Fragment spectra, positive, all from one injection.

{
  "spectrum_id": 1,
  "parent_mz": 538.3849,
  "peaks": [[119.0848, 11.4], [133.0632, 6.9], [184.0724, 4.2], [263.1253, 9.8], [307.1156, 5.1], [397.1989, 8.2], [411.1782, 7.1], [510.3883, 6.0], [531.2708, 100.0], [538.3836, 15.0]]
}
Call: Ion formula C27H57NO7P+; adduct and structure open. Some main peaks are unassigned, so the spectrum may be mixed. RT = 3.0 min

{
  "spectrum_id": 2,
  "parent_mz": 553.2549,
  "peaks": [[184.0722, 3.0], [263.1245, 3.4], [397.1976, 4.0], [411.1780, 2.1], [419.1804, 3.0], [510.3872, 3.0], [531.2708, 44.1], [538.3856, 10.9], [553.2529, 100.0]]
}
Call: Best ion formula, uncertain: C33H38NaO6+. Another ion of the same compound would help confirm this. RT = 3.0 min

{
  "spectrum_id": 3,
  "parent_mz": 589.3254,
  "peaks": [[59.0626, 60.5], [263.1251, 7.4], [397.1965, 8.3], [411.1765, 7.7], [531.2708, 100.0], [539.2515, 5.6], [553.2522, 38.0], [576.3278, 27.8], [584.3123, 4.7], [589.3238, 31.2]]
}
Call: Best ion formula, uncertain: C35H45N2O6+. Another ion of the same compound would help confirm this. RT = 3.0 min

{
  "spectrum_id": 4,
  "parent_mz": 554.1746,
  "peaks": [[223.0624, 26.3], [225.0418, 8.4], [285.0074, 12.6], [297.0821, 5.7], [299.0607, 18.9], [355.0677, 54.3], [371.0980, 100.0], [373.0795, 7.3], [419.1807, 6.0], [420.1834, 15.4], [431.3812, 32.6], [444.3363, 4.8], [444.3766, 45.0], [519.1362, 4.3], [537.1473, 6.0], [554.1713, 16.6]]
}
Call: [M+Na]+ of C26H30FN3O6S; probably Aseripide, CC(C(=O)O)c1cccc(NC(=O)NCC(=O)N2C(C(=O)OC(C)(C)C)CSC2c2ccccc2F)c1 or a near isomer. This scan alone may not settle the call. RT = 3.1 min.
Possible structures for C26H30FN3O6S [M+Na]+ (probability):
- 73% Aseripide, CC(C(=O)O)c1cccc(NC(=O)NCC(=O)N2C(C(=O)OC(C)(C)C)CSC2c2ccccc2F)c1
- 27% none of these
Peak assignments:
- 554.1713 precursor
- 537.1473 C26H27FN2NaO6S+ (loss of NH3)

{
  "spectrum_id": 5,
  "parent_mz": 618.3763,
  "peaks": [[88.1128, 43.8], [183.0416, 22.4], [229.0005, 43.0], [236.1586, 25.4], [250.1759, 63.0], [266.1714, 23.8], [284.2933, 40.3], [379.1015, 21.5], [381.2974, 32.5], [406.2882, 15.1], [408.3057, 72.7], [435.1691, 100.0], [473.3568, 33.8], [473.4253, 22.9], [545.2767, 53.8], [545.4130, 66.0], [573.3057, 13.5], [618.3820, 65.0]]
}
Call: Fragments with one fitting formula: 88.1128 C5H14N+. RT = 3.1 min

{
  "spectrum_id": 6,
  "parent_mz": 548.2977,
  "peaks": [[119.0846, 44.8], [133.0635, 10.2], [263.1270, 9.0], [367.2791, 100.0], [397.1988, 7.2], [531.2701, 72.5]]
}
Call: C33H42NO6+; most likely C33H38O6 as [M+NH4]+. No structure assigned. RT = 3.1 min.
Peak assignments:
- 531.2701 C33H39O6+ (loss of NH3)
- 397.1988 C24H29O5+
- 263.1270 C15H19O4+
- 133.0635 C9H9O+
- 119.0846 C9H11+

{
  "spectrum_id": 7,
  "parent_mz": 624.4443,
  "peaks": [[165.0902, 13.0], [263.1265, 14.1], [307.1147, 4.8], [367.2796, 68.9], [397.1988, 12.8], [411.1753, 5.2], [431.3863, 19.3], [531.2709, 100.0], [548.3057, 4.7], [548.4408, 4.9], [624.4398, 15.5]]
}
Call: Ion formula C35H62NO8+; adduct and structure open. This scan alone may not settle the call. Some main peaks are unassigned, so the spectrum may be mixed. RT = 3.2 min

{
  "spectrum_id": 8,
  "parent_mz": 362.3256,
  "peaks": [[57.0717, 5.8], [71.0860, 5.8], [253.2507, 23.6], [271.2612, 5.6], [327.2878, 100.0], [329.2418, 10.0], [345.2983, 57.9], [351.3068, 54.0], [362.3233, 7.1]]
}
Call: Probably MG 17:0, C20H40O4, as [M+NH4]+. RT = 3.2 min.
Peak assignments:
- 362.3233 precursor
- 345.2983 C20H41O4+ (loss of NH3)
- 327.2878 C20H39O3+ (loss of H2O + NH3)
- 271.2612 C17H35O2+ (loss of C3H9NO2)
- 253.2507 C17H33O+
- 71.0860 C5H11+

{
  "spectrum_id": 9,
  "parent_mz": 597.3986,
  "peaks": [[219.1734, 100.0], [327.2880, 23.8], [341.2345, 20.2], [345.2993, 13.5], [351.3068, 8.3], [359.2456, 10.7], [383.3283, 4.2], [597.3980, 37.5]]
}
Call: [M+NH4]+ of C34H49N3O5; best candidate, uncertain: Cn1c(=O)n(Cc2cc(C(C)(C)C)c(O)c(C(C)(C)C)c2)c(=O)n(Cc2cc(C(C)(C)C)c(O)c(C(C)(C)C)c2)c1=O. RT = 3.2 min.
Possible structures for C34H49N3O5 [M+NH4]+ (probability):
- 63% Cn1c(=O)n(Cc2cc(C(C)(C)C)c(O)c(C(C)(C)C)c2)c(=O)n(Cc2cc(C(C)(C)C)c(O)c(C(C)(C)C)c2)c1=O
- 37% none of these
Peak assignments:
- 597.3980 precursor
- 383.3283 C27H43O+
- 359.2456 C25H31N2+
- 327.2880 C20H39O3+
- 219.1734 C15H23O+

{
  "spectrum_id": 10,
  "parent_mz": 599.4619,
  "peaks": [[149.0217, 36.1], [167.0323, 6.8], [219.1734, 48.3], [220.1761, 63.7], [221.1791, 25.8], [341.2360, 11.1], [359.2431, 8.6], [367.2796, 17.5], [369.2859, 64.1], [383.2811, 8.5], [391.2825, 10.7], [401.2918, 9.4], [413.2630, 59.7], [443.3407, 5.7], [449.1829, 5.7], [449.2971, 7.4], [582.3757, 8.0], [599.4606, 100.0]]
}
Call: Best ion formula, uncertain: C36H64NaO5+. Another ion of the same compound would help confirm this. RT = 3.2 min

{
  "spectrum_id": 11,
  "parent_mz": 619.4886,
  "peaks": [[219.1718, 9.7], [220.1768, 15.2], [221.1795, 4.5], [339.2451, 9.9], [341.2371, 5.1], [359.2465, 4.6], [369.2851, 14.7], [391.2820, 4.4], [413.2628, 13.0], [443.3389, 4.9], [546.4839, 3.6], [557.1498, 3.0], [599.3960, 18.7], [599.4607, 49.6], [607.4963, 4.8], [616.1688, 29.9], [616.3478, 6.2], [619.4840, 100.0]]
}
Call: Best ion formula, uncertain: C36H68NaO6+. Another ion of the same compound would help confirm this. RT = 3.2 min

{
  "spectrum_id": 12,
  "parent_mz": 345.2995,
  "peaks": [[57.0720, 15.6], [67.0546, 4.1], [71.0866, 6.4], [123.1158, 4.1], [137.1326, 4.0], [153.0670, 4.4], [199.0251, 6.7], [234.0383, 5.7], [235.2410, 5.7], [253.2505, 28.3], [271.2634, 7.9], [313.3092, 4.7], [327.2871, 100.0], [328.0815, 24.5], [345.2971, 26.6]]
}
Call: Tentatively the lipid MG 17:0 (C20H40O4, [M+H]+). This scan alone may not settle the call. RT = 3.3 min.
Peak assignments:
- 345.2971 precursor
- 327.2871 C20H39O3+ (loss of H2O)
- 271.2634 C17H35O2+ (loss of C3H6O2)
- 253.2505 C17H33O+ (loss of C3H8O3)
- 235.2410 C17H31+
- 137.1326 C10H17+
- 123.1158 C9H15+
- 67.0546 C5H7+

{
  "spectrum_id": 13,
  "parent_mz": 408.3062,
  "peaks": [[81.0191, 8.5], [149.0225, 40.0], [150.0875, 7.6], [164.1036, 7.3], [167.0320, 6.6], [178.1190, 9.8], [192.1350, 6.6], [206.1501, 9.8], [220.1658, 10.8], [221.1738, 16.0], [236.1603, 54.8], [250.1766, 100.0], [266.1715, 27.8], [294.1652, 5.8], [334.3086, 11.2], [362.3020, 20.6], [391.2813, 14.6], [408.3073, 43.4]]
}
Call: Tentative formulas, best first: C22H43NNaO4+ (97% of fragment height). Precursor loses CH2O2 to 362.3020. RT = 3.3 min

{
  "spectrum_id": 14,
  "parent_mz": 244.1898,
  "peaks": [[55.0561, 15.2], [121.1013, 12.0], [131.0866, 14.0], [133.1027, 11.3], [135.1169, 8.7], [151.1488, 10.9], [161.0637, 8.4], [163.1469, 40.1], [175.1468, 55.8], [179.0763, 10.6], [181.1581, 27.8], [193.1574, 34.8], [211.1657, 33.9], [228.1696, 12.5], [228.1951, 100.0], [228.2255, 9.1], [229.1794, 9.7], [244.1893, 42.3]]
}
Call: Ion formula C13H26NO3+; adduct and structure open. RT = 3.4 min

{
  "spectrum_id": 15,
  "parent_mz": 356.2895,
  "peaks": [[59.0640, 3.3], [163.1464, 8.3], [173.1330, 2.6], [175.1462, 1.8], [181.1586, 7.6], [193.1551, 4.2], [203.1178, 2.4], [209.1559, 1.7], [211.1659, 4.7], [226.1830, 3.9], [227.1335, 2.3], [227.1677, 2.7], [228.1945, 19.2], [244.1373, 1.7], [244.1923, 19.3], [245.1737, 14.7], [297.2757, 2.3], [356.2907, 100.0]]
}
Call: Tentative formulas, best first: C19H38N3O3+ (64% of fragment height). RT = 3.4 min

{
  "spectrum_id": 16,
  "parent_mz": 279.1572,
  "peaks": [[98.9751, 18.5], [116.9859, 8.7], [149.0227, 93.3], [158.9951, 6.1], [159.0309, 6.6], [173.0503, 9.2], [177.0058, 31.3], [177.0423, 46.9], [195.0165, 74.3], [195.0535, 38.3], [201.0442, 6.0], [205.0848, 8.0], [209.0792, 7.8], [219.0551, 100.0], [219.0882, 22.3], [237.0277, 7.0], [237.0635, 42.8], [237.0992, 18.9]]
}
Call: Ion formula C16H23O4+; adduct and structure open. Some main peaks are unassigned, so the spectrum may be mixed. RT = 3.5 min

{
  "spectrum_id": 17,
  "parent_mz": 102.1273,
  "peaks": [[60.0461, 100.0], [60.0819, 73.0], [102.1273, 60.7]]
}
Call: Best ion formula, uncertain: C6H16N+. RT = 3.5 min

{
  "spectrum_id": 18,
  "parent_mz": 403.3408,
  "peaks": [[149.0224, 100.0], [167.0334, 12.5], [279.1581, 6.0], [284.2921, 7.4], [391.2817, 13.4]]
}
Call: C23H47O5+; most likely C23H46O5 as [M+H]+. No structure assigned. RT = 3.5 min

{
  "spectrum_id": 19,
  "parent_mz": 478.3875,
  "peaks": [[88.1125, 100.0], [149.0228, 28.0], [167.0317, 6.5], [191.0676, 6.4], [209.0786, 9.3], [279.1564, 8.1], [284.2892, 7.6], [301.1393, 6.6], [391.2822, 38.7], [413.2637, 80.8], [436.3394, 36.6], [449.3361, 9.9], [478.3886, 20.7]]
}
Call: Best ion formula, uncertain: C29H52NO4+. This scan alone may not settle the call. RT = 3.5 min.
Peak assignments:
- 478.3886 precursor
- 436.3394 C26H46NO4+ (loss of C3H6)
- 391.2822 C24H39O4+ (loss of C5H13N)
- 279.1564 C16H23O4+
- 209.0786 C11H13O4+
- 149.0228 C8H5O3+
- 88.1125 C5H14N+

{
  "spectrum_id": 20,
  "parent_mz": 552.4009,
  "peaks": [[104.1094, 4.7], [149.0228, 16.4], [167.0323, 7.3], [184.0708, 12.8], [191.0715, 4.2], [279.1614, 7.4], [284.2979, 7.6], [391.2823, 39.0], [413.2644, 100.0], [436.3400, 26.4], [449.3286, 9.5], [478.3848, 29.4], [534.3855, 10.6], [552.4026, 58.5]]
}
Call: Best ion formula, uncertain: C28H59NO7P+. Likely class: Glycerophospholipids. RT = 3.5 min.
Peak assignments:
- 552.4026 precursor
- 436.3400 C26H46NO4+
- 413.2644 C19H42O7P+
- 167.0323 C8H7O4+
- 149.0228 C8H5O3+

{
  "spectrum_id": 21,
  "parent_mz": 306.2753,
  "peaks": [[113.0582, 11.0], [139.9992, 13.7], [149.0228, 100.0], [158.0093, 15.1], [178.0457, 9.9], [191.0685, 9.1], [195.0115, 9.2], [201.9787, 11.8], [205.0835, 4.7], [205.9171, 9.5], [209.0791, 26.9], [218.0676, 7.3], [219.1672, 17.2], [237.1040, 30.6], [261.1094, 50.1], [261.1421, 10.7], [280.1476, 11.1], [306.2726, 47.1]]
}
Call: Ion formula C18H37NNaO+; adduct and structure open. Another ion of the same compound would help confirm this. Some main peaks are unassigned, so the spectrum may be mixed. RT = 3.5 min

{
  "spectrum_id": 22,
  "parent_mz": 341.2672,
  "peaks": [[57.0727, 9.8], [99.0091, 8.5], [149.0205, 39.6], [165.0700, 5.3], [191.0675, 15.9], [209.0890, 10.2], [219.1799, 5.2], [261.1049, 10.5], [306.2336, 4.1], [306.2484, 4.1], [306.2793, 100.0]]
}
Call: Ion formula C20H37O4+; adduct and structure open. This scan alone may not settle the call. Some main peaks are unassigned, so the spectrum may be mixed. RT = 3.5 min

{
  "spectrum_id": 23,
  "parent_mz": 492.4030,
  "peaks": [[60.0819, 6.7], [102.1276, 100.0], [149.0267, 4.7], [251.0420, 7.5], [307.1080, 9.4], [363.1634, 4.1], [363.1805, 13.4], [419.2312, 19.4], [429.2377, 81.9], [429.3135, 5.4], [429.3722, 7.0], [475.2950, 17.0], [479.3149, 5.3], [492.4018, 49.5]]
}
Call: Best ion formula, uncertain: C30H54NO4+. This scan alone may not settle the call. RT = 3.6 min

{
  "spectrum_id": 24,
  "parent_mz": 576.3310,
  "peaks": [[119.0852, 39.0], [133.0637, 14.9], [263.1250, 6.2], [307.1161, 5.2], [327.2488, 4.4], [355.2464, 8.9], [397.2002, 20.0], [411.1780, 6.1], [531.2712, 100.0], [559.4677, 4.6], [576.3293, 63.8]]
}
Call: Tentative formulas, best first: C35H46NO6+ (83% of fragment height). Precursor loses C2H7N to 531.2712. Fragments with one fitting formula: 119.0852 C9H11+. RT = 3.6 min

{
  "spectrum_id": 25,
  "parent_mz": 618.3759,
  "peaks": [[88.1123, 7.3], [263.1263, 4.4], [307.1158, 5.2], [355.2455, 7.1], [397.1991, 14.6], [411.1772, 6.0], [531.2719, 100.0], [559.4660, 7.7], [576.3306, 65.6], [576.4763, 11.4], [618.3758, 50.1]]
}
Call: Tentative formulas, best first: C38H52NO6+ (75% of fragment height). Precursor loses C3H6 to 576.3306. Fragments with one fitting formula: 88.1123 C5H14N+. RT = 3.6 min

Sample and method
Organism or sample type: Homo sapiens
Material: plasma
Data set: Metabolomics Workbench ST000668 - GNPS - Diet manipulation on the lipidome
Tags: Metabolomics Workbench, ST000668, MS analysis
